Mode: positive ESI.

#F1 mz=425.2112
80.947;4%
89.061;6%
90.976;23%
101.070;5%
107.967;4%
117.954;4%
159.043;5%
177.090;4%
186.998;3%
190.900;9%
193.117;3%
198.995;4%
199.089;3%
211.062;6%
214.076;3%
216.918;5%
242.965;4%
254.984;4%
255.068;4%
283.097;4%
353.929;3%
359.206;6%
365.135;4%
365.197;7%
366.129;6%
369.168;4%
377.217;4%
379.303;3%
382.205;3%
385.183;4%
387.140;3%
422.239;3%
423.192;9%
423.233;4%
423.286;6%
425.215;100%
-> Losses from the precursor: HNCO to 382.205. Small ions: 101.070 C4H9N2O+. tR 610 s.

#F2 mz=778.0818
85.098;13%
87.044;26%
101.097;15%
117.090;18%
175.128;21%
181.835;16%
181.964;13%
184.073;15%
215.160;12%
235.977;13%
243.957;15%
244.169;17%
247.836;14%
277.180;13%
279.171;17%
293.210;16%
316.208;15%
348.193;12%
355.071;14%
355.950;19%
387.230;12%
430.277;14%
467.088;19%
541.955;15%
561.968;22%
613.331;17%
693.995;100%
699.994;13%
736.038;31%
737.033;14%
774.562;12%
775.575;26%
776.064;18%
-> Small ions: 101.097 C6H13O+, 87.044 C4H7O2+. tR 553 s.

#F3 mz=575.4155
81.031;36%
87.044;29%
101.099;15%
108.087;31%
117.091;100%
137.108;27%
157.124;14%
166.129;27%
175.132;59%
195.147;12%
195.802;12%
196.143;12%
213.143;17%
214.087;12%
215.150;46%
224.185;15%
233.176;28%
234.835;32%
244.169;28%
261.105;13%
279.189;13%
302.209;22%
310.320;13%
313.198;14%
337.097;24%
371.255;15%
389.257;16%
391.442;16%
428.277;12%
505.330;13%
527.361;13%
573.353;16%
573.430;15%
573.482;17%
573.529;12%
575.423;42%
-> Small ions: 137.108 C8H13N2+, 87.044 C4H7O2+. tR 547 s.

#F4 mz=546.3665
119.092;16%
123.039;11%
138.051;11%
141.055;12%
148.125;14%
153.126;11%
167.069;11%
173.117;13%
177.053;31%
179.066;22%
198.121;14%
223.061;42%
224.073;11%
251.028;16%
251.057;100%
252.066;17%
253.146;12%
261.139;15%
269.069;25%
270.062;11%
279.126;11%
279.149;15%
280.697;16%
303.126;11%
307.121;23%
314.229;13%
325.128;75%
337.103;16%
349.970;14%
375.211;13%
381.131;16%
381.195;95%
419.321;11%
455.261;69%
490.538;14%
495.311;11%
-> Small ions: 173.117 C9H17O3+, 141.055 C7H9O3+. tR 449 s.

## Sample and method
Organism or sample type: Homo sapiens
Instrument: maXis
Study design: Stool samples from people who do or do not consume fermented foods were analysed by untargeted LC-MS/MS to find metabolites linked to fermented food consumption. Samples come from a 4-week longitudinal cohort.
Material: feces
Study: Danone fermentation study
